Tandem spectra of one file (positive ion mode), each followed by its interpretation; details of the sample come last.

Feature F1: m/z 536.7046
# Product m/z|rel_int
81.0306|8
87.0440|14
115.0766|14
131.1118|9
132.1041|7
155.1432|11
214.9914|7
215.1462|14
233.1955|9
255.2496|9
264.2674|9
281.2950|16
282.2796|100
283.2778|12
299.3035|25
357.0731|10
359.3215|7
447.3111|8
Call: Small ions: 155.1432 C10H19O+, 87.0440 C4H7O2+. Elutes at 527 s.

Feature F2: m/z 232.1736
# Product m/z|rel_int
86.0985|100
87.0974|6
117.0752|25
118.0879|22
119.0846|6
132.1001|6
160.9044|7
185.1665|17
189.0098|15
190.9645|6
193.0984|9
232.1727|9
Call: Ion formula C11H23N2O3+; adduct and structure open. The selected precursor is its M+1 isotope peak. Elutes at 108 s.

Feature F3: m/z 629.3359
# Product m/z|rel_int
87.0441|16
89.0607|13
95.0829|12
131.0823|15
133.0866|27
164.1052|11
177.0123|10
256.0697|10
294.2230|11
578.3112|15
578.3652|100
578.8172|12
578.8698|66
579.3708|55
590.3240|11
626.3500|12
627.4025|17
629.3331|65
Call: Small ions: 133.0866 C6H13O3+, 87.0441 C4H7O2+. Often a marker: 133.0866 (polyethylene glycol unit); isomers are possible. Elutes at 362 s.

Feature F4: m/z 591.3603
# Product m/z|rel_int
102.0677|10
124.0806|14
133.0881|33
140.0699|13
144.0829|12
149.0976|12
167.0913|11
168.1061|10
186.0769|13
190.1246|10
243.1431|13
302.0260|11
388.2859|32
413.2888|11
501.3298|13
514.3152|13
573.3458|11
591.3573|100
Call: Not annotated. Elutes at 246 s.

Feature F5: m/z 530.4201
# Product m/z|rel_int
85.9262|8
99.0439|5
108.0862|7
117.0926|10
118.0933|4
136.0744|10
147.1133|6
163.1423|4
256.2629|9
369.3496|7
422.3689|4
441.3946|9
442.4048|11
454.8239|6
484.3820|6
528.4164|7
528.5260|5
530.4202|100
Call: Assigned ions: 442.4048 C30H52NO+, 256.2629 C16H34NO+. Tentative composition C33H56NO4+. Elutes at 534 s.

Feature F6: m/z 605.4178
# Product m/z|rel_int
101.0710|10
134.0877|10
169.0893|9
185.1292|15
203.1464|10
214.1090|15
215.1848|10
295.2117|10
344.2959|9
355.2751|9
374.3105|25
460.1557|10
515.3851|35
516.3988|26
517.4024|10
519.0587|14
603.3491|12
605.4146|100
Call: Small ions: 101.0710 C4H9N2O+. Elutes at 289 s.

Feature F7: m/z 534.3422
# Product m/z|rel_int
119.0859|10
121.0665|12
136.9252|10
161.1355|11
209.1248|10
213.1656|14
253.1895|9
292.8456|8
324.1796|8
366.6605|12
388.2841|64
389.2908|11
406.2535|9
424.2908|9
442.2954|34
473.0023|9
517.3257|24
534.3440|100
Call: Mass differences fit C6H10O4 to 388.2841. Small ions: 119.0859 C9H11+. Elutes at 266 s.

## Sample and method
Species: Homo sapiens
Acquired on: maXis impact HD
Study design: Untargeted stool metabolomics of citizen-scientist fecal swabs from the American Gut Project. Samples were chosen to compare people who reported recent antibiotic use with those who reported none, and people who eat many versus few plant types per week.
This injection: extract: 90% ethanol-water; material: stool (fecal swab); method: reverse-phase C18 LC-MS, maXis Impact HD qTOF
Project: American Gut Phase 1 - Metabolomics
Tags: human, stool, fecal, metabolome
